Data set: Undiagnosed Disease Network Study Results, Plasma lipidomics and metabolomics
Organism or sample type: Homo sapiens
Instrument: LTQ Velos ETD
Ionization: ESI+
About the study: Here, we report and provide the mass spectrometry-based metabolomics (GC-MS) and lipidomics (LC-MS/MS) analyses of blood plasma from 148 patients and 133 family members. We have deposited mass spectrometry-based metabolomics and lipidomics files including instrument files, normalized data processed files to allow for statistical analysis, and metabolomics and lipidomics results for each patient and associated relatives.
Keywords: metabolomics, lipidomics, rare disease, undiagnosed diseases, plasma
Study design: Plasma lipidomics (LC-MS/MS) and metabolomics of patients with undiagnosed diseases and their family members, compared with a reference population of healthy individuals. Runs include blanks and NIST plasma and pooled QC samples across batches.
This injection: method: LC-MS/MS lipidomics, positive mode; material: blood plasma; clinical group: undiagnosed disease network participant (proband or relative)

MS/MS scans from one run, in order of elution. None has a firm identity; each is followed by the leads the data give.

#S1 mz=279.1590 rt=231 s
# Large, >25%
149.023 [C8H5O3+]
# Small, <25%
95.085	109.101
Tentatively Dibutyl phthalate, CCCCOC(=O)c1ccccc1C(=O)OCCCC or a related isomer (C16H22O4, [M+H]+).
Candidates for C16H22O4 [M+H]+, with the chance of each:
- Dibutyl phthalate, CCCCOC(=O)c1ccccc1C(=O)OCCCC, p=0.52
- Diisobutyl phthalate, CC(C)COC(=O)c1ccccc1C(=O)OCC(C)C, p=0.07
- MEHP, CCCCC(CC)COC(=O)c1ccccc1C(=O)O, p=0.05
- other, p=0.36

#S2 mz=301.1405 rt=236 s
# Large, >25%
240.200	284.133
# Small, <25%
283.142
Composition C16H22NaO4+; not identified further. This ion alone may not settle the call. Much of the strong signal is not assigned to this ion.

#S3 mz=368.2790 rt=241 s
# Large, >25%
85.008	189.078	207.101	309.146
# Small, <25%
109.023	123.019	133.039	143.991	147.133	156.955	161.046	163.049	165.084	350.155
Best ion formula, uncertain: C21H38NO4+. Much of the strong signal is not assigned to this ion.

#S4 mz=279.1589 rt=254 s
# Large, >25%
149.023 [C8H5O3+]
Tentatively Dibutyl phthalate, CCCCOC(=O)c1ccccc1C(=O)OCCCC or a related isomer (C16H22O4, [M+H]+).
Candidates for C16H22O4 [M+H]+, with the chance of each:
- Dibutyl phthalate, CCCCOC(=O)c1ccccc1C(=O)OCCCC, p=0.52
- Diisobutyl phthalate, CC(C)COC(=O)c1ccccc1C(=O)OCC(C)C, p=0.07
- MEHP, CCCCC(CC)COC(=O)c1ccccc1C(=O)O, p=0.05
- other, p=0.36

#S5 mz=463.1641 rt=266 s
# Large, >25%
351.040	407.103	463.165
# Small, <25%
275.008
Tentative formulas, best first: C20H33O8P2+, score 0.40. Mass differences fit C4H8 to 407.103.

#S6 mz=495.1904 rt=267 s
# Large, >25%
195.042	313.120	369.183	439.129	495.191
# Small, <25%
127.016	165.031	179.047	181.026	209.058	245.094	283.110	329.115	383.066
Tentative formulas, best first: C21H37O9P2+, score 0.83. If right, neutral C21H36O9P2, [M+H]+. Under C21H37O9P2+: fragment formulas: 439.129 C17H29O9P2+, 383.066 C13H21O9P2+, 369.183 C19H30O5P+, 329.115 C15H22O6P+, 313.120 C15H22O5P+, 283.110 C14H20O4P+, 245.094 C11H18O4P+, 209.058 C7H14O5P+, 195.042 C6H12O5P+, 181.026 C5H10O5P+, 179.047 C6H12O4P+, 165.031 C5H10O4P+, 127.016 C2H8O4P+. Mass differences fit C4H8 to 439.129.

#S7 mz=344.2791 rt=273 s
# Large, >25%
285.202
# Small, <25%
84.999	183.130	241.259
Best ion formula, uncertain: C19H38NO4+. Much of the strong signal is not assigned to this ion.

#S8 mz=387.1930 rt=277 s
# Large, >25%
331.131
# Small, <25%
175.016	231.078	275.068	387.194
Tentative formulas, best first: C19H32O6P+, score 0.24. Mass differences fit C4H8 to 331.131.

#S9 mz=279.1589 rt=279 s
# Large, >25%
149.023 [C8H5O3+]
# Small, <25%
195.080	223.076	251.070
Tentatively Dibutyl phthalate, CCCCOC(=O)c1ccccc1C(=O)OCCCC or a related isomer (C16H22O4, [M+H]+).
Candidates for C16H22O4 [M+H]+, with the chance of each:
- Dibutyl phthalate, CCCCOC(=O)c1ccccc1C(=O)OCCCC, p=0.51
- Diisobutyl phthalate, CC(C)COC(=O)c1ccccc1C(=O)OCC(C)C, p=0.07
- MEHP, CCCCC(CC)COC(=O)c1ccccc1C(=O)O, p=0.05
- other, p=0.37

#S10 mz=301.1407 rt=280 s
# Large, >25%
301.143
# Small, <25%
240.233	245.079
Composition C16H22NaO4+; not identified further. This ion alone may not settle the call.

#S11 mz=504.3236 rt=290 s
# Large, >25%
375.172 [C21H28O4P+]	431.234 [C25H36O4P+]
# Small, <25%
311.204	319.109 [C17H20O4P+]	424.819	487.297 [C29H44O4P+]
Best ion formula, uncertain: C29H47NO4P+.
Candidates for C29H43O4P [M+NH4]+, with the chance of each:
- CC(C)(C)c1cc2c(c(C(C)(C)C)c1)OP(=O)(O)Oc1c(cc(C(C)(C)C)cc1C(C)(C)C)C2, p=0.47
- other, p=0.53

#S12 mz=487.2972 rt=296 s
# Large, >25%
375.172 [C21H28O4P+]
# Small, <25%
319.109 [C17H20O4P+]	431.235 [C25H36O4P+]
[M+H]+ of C29H43O4P; best candidate, uncertain: CC(C)(C)c1cc2c(c(C(C)(C)C)c1)OP(=O)(O)Oc1c(cc(C(C)(C)C)cc1C(C)(C)C)C2.
Candidates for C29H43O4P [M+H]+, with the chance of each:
- CC(C)(C)c1cc2c(c(C(C)(C)C)c1)OP(=O)(O)Oc1c(cc(C(C)(C)C)cc1C(C)(C)C)C2, p=0.53
- CC(C)(C)c1ccc2c(C(C)(C)C)c1Cc1c(C(C)(C)C)ccc(c1C(C)(C)C)OP(=O)(O)O2, p=0.04
- COP1(=O)Oc2c(cc(C(C)(C)C)cc2C(C)(C)C)-c2cc(C(C)(C)C)cc(C(C)(C)C)c2O1, p=0.04
- CC(C)(C)c1cc2c(c(C(C)(C)C)c1)Cc1c(cc(C(C)(C)C)cc1C(C)(C)C)OP(=O)(O)O2, p=0.04
- other, p=0.35

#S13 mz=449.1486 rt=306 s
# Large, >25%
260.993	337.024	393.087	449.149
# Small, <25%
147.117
Mass differences fit C4H8 to 393.087. Low-mass fragments fit 147.117 C11H15+.

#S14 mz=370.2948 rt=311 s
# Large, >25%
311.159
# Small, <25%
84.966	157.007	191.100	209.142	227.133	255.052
Composition C21H40NO4+; not identified further. This scan alone may not settle the call. Much of the strong signal is not assigned to this ion.

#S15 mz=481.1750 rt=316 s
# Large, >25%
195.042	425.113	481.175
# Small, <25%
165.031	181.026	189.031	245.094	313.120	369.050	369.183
Tentative formulas, best first: C20H35O9P2+, score 0.18. Mass differences fit C4H8 to 425.113.

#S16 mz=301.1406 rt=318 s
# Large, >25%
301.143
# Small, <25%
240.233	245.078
Best ion formula, uncertain: C16H22NaO4+. This ion alone may not settle the call.

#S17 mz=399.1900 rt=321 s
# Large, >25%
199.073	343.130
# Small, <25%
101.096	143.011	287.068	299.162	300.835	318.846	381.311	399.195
Best ion formula, uncertain: C22H27N2O5+. This scan alone may not settle the call.

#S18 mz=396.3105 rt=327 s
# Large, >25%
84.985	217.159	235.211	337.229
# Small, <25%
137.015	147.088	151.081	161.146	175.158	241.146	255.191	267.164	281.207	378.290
Best ion formula, uncertain: C23H42NO4+. Much of the strong signal is not assigned to this ion.

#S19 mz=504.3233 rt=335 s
# Large, >25%
375.172 [C21H28O4P+]	431.235 [C25H36O4P+]
# Small, <25%
217.099 [C10H18O3P+]	319.109 [C17H20O4P+]	322.816	343.131	385.178	448.171	467.386	485.398	486.402	487.297 [C29H44O4P+]
Best ion formula, uncertain: C29H47NO4P+.
Candidates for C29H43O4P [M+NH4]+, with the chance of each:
- CC(C)(C)c1cc2c(c(C(C)(C)C)c1)OP(=O)(O)Oc1c(cc(C(C)(C)C)cc1C(C)(C)C)C2, p=0.47
- other, p=0.53

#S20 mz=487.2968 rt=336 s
# Large, >25%
375.172 [C21H28O4P+]
# Small, <25%
319.109 [C17H20O4P+]	431.234 [C25H36O4P+]
[M+H]+ of C29H43O4P; best candidate, uncertain: CC(C)(C)c1cc2c(c(C(C)(C)C)c1)OP(=O)(O)Oc1c(cc(C(C)(C)C)cc1C(C)(C)C)C2. Likely class: Organic phosphoric acids and derivatives.
Candidates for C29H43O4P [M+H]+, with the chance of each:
- CC(C)(C)c1cc2c(c(C(C)(C)C)c1)OP(=O)(O)Oc1c(cc(C(C)(C)C)cc1C(C)(C)C)C2, p=0.53
- CC(C)(C)c1ccc2c(C(C)(C)C)c1Cc1c(C(C)(C)C)ccc(c1C(C)(C)C)OP(=O)(O)O2, p=0.04
- COP1(=O)Oc2c(cc(C(C)(C)C)cc2C(C)(C)C)-c2cc(C(C)(C)C)cc(C(C)(C)C)c2O1, p=0.04
- CC(C)(C)c1cc2c(c(C(C)(C)C)c1)Cc1c(cc(C(C)(C)C)cc1C(C)(C)C)OP(=O)(O)O2, p=0.04
- other, p=0.35

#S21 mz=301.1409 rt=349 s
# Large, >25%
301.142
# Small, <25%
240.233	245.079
Composition C16H22NaO4+; not identified further. This ion alone may not settle the call.

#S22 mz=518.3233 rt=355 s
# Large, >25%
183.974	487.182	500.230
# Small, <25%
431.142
Composition C26H49NO7P+; not identified further. This scan alone may not settle the call. Much of the strong signal is not assigned to this ion.

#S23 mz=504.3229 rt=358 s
# Large, >25%
375.172 [C21H28O4P+]	431.234 [C25H36O4P+]
# Small, <25%
319.109 [C17H20O4P+]	487.297 [C29H44O4P+]
Best ion formula, uncertain: C29H47NO4P+.
Candidates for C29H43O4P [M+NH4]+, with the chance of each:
- CC(C)(C)c1cc2c(c(C(C)(C)C)c1)OP(=O)(O)Oc1c(cc(C(C)(C)C)cc1C(C)(C)C)C2, p=0.47
- other, p=0.53

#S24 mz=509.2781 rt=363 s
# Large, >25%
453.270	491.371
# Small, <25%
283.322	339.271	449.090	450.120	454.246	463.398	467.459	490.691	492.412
Composition C29H43NaO4P+; not identified further. This ion alone may not settle the call. Much of the strong signal is not assigned to this ion.

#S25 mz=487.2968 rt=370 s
# Large, >25%
375.172 [C21H28O4P+]
# Small, <25%
319.109 [C17H20O4P+]	431.235 [C25H36O4P+]
[M+H]+ of C29H43O4P; best candidate, uncertain: CC(C)(C)c1cc2c(c(C(C)(C)C)c1)OP(=O)(O)Oc1c(cc(C(C)(C)C)cc1C(C)(C)C)C2. Likely class: Organic phosphoric acids and derivatives.
Candidates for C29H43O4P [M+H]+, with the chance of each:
- CC(C)(C)c1cc2c(c(C(C)(C)C)c1)OP(=O)(O)Oc1c(cc(C(C)(C)C)cc1C(C)(C)C)C2, p=0.52
- other, p=0.48

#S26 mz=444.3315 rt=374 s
# Large, >25%
121.065 [C8H9O+]	133.086	165.091 [C10H13O2+]	277.216	315.180 [C16H27O6+ (piece *c1ccc(OCCOCCOCCOCCOCCO)cc1)]
# Small, <25%
147.080 [C10H11O+]	177.113	209.117 [C12H17O3+]	227.128 [C12H19O4+]	233.190 [C16H25O+ (piece *CCOc1ccc(C(C)(C)CC(C)(C)C)cc1)]	271.153 [C14H23O5+]	427.305 [C24H43O6+]
[M+NH4]+ of C24H42O6, probably CC(C)(C)CC(C)(C)c1ccc(OCCOCCOCCOCCOCCO)cc1.
Candidates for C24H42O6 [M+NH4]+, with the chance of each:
- CC(C)(C)CC(C)(C)c1ccc(OCCOCCOCCOCCOCCO)cc1, p=0.71
- CCCCCC(C)(C)c1ccc(OCCOCCOCCOCCOCCO)cc1, p=0.04
- other, p=0.25

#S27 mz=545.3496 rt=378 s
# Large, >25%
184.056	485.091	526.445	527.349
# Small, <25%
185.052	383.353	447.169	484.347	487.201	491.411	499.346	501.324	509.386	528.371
Best ion formula, uncertain: C31H50N2O4P+. This ion alone may not settle the call. Much of the strong signal is not assigned to this ion.

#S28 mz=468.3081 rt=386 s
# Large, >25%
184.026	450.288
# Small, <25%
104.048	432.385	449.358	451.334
Composition C22H47NO7P+; not identified further. This scan alone may not settle the call. Much of the strong signal is not assigned to this ion.

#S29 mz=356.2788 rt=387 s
# Large, >25%
121.065 [C8H9O+]	165.091 [C10H13O2+]	227.128 [C12H19O4+]
# Small, <25%
95.085 [C7H11+]	133.086	139.076 [C8H11O2+]	286.009	311.295	339.236
[M+NH4]+ of C20H34O4; best candidate, uncertain: CC(C)(C)CC(C)(C)c1ccc(OCCOCCOCCO)cc1. Likely class: Benzene and substituted derivatives.
Candidates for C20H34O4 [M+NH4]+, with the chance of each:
- CC(C)(C)CC(C)(C)c1ccc(OCCOCCOCCO)cc1, p=0.63
- CCCCCC(C)(C)c1ccc(OCCOCCOCCO)cc1, p=0.06
- other, p=0.31
